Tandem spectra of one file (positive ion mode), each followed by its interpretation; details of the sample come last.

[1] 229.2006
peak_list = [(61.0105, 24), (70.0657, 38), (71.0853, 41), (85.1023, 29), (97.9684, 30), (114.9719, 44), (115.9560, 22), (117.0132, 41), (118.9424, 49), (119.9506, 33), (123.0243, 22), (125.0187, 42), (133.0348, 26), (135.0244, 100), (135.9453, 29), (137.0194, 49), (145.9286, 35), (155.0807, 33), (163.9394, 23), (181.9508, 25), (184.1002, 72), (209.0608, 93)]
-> Formula: undetermined. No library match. RT = 3.4 min

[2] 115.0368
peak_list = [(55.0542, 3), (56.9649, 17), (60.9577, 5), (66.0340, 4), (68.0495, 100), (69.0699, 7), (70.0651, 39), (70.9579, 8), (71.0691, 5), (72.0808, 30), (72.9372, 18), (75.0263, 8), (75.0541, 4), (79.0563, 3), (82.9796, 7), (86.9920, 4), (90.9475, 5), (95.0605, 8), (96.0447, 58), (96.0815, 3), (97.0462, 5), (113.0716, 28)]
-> Formula: undetermined. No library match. RT = 3.4 min

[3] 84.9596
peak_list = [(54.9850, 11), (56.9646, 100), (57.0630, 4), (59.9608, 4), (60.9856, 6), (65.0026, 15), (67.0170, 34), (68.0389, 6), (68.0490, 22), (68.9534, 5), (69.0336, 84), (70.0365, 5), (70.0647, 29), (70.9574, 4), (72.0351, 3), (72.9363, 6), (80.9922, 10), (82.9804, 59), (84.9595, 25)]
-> Likely inorganic or metal-containing ion. RT = 3.4 min

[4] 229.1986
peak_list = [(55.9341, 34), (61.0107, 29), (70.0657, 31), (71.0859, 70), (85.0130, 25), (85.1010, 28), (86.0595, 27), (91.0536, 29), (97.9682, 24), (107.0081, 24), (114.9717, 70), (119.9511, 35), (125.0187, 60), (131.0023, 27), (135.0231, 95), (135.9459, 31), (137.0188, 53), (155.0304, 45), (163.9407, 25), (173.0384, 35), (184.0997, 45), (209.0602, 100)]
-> Small ions: 85.1010 C6H13+, 71.0859 C5H11+. Formula: undetermined. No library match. RT = 3.4 min

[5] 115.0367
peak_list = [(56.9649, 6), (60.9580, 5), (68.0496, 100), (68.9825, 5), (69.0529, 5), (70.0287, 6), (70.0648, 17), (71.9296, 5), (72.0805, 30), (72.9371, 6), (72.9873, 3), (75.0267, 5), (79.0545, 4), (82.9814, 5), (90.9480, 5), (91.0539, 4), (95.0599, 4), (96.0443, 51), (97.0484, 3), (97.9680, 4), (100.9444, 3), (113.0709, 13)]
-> Small ions: 70.0287 C3H4NO+. Formula: undetermined. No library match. RT = 3.5 min

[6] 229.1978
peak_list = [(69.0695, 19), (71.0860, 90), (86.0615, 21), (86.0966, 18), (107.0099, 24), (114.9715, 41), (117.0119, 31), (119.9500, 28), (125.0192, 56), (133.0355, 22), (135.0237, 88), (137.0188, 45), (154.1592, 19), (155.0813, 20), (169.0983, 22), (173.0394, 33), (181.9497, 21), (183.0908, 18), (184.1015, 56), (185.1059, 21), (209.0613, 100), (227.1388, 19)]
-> Small ions: 71.0860 C5H11+, 69.0695 C5H9+. Formula: undetermined. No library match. RT = 3.5 min

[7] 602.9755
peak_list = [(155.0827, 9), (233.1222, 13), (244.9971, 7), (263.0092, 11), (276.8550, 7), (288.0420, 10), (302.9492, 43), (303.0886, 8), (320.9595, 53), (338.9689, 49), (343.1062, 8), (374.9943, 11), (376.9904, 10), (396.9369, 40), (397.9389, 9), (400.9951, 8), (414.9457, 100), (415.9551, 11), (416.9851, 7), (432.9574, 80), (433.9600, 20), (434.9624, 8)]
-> Likely inorganic or metal-containing ion. RT = 3.5 min

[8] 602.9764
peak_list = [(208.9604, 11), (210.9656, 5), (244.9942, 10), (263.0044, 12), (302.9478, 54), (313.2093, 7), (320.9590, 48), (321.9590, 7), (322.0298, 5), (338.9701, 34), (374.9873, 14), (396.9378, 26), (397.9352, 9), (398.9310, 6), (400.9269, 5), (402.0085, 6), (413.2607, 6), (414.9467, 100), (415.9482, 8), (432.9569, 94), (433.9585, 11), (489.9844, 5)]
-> Likely inorganic or metal-containing ion. RT = 3.5 min

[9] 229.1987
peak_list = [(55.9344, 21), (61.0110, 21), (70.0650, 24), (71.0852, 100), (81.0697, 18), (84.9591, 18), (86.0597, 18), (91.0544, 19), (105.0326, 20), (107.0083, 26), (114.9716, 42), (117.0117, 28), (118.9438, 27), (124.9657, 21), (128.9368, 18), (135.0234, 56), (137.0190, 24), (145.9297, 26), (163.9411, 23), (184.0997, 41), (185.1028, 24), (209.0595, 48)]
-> Small ions: 71.0852 C5H11+. Formula: undetermined. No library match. RT = 3.6 min

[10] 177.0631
peak_list = [(70.0649, 29, "C4H8N+"), (72.0808, 100, "C4H10N+"), (80.0501, 9, "C5H6N+ loss of C2H4NNaO2"), (86.0601, 19, "C4H8NO+ loss of C3H2NNaO"), (106.0528, 11, "C6H6N2+•"), (109.0766, 17, "C6H9N2+ loss of CHNaO2"), (118.0866, 9), (120.0808, 9), (126.0564, 15), (129.1024, 8), (130.0654, 32), (131.0680, 10), (132.0815, 10), (134.0615, 8), (134.0971, 8), (147.0654, 9), (148.0737, 7), (150.0651, 10), (158.0584, 14), (163.0861, 14), (175.0581, 21), (175.0867, 17)]
-> [M+Na]+ of C7H10N2O2; a weak lead is Cyclo-prolylglycine, O=C1NCC(=O)N2CCCC12 or something close to it. Another ion of the same compound would help confirm this. RT = 3.7 min

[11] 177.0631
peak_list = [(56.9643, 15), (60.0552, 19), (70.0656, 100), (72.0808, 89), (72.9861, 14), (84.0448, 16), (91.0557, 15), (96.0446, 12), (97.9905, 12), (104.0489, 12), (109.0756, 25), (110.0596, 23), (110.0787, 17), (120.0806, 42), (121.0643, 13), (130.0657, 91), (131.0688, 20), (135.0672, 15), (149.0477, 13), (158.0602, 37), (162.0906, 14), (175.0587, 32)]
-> Composition C7H10N2NaO2+; not identified further. Another ion of the same compound would help confirm this. Some main peaks are unassigned, so the spectrum may be mixed. RT = 3.7 min

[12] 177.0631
peak_list = [(60.0563, 16), (70.0650, 100, "C4H8N+"), (72.0809, 60, "C4H10N+"), (81.0446, 42, "C4H5N2+ loss of C3H5NaO2"), (82.0650, 13, "C5H8N+ loss of C2H2NNaO2"), (84.0441, 12, "C4H6NO+ loss of C3H4NNaO"), (86.0593, 52, "C4H8NO+ loss of C3H2NNaO"), (98.0613, 13), (108.0813, 13, "C7H10N+ loss of NNaO2"), (109.0761, 39, "C6H9N2+ loss of CHNaO2"), (120.0803, 31), (121.0640, 15), (125.0701, 12), (130.0654, 87), (131.0032, 15), (131.0660, 13), (132.0452, 23), (132.0801, 23), (134.0601, 11), (158.0600, 54), (159.0642, 11), (162.0913, 17)]
-> [M+Na]+ of C7H10N2O2; a weak lead is Cyclo-prolylglycine, O=C1NCC(=O)N2CCCC12 or something close to it. Another ion of the same compound would help confirm this. RT = 3.8 min

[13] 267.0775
peak_list = [(70.0647, 2), (114.0556, 3), (136.0621, 15), (155.0821, 6, "C7H11N2O2+"), (176.0560, 13, "C7H9N2NaO2+•"), (203.0798, 100, "C9H12N2NaO2+ loss of CH4OS"), (204.0848, 18), (243.0642, 2), (252.0546, 7), (267.0780, 79, "precursor")]
-> Best ion formula, uncertain: C10H16N2NaO3S+. RT = 3.8 min.
Chance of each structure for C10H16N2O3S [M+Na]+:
- Cyclo(L-Pro-OMet), C[S+]([O-])CCC1NC(=O)C2CCCN2C1=O: 29%
- not listed: 71%

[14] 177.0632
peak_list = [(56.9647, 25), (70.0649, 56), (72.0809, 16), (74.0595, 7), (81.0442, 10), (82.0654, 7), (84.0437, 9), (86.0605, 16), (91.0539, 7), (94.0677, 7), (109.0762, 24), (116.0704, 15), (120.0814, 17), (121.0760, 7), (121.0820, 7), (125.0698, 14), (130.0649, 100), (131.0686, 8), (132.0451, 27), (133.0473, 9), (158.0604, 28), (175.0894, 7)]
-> Composition C7H10N2NaO2+; not identified further. Another ion of the same compound would help confirm this. Some main peaks are unassigned, so the spectrum may be mixed. RT = 3.8 min

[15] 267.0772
peak_list = [(136.0620, 5), (155.0818, 4, "C7H11N2O2+"), (176.0562, 12, "C7H9N2NaO2+•"), (203.0795, 100, "C9H12N2NaO2+ loss of CH4OS"), (204.0848, 18), (252.0548, 6), (267.0780, 84, "precursor")]
-> Best ion formula, uncertain: C10H16N2NaO3S+. RT = 3.8 min.
Chance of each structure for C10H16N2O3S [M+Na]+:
- Cyclo(L-Pro-OMet), C[S+]([O-])CCC1NC(=O)C2CCCN2C1=O: 29%
- not listed: 71%

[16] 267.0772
peak_list = [(136.0617, 3), (155.0818, 3), (176.0560, 16, "C7H9N2NaO2+•"), (181.0970, 2), (203.0796, 100, "C9H12N2NaO2+ loss of CH4OS"), (204.0855, 18), (252.0547, 8), (267.0780, 88, "precursor")]
-> Best ion formula, uncertain: C10H16N2NaO3S+. RT = 3.8 min.
Chance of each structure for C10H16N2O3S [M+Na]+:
- Cyclo(L-Pro-OMet), C[S+]([O-])CCC1NC(=O)C2CCCN2C1=O: 29%
- not listed: 71%

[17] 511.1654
peak_list = [(203.0795, 25, "C9H12N2NaO2+"), (204.0836, 3), (267.0778, 100), (268.0810, 14), (269.0748, 5)]
-> Best ion formula, uncertain: C20H32N4NaO6S2+. RT = 3.9 min

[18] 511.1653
peak_list = [(203.0795, 25, "C9H12N2NaO2+"), (204.0838, 3), (267.0778, 100), (268.0812, 14), (269.0748, 5)]
-> Best ion formula, uncertain: C20H32N4NaO6S2+. RT = 3.9 min

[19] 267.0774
peak_list = [(131.0019, 3), (155.0816, 4), (176.0559, 18, "C7H9N2NaO2+•"), (181.0977, 3), (197.0594, 2), (203.0795, 100, "C9H12N2NaO2+ loss of CH4OS"), (204.0847, 18), (214.0755, 2), (232.0844, 2), (233.0800, 3), (241.0674, 2), (243.0644, 3), (252.0549, 8), (267.0782, 82, "precursor")]
-> Best ion formula, uncertain: C10H16N2NaO3S+. RT = 3.9 min.
Chance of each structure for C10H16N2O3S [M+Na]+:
- Cyclo(L-Pro-OMet), C[S+]([O-])CCC1NC(=O)C2CCCN2C1=O: 28%
- not listed: 72%

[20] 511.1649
peak_list = [(203.0794, 27, "C9H12N2NaO2+"), (204.0828, 3), (267.0777, 100), (268.0811, 14), (269.0747, 5)]
-> Best ion formula, uncertain: C20H32N4NaO6S2+. RT = 4.2 min

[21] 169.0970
peak_list = [(70.0651, 100, "C4H8N+ loss of C4H5NO2"), (71.0686, 5), (72.0444, 18, "C3H6NO+ loss of C5H7NO"), (86.0601, 3), (86.0966, 3), (96.0810, 8, "C6H10N+ loss of C2H3NO2"), (98.0602, 14, "C5H8NO+ loss of C3H5NO"), (141.1026, 4), (153.0484, 3), (169.0974, 13, "precursor")]
-> [M+H]+ of C8H12N2O2; a weak lead is Cyclo(-Ala-Pro), CC1N=C(O)C2CCCN2C1=O or something close to it. RT = 4.2 min.
Chance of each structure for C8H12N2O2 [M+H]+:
- Cyclo(-Ala-Pro), CC1N=C(O)C2CCCN2C1=O: 41%
- not listed: 59%

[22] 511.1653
peak_list = [(203.0795, 27, "C9H12N2NaO2+"), (204.0828, 3), (267.0777, 100), (268.0810, 14), (269.0748, 5)]
-> Best ion formula, uncertain: C20H32N4NaO6S2+. Likely class: Carboxylic acids and derivatives. RT = 4.2 min

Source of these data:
Acquired on: maXis
Study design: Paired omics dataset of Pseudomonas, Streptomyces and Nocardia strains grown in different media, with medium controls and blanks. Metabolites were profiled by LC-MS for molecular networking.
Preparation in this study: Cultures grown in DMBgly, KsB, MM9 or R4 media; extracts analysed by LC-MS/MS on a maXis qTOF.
Medium: KsB
Run type: medium control
Title: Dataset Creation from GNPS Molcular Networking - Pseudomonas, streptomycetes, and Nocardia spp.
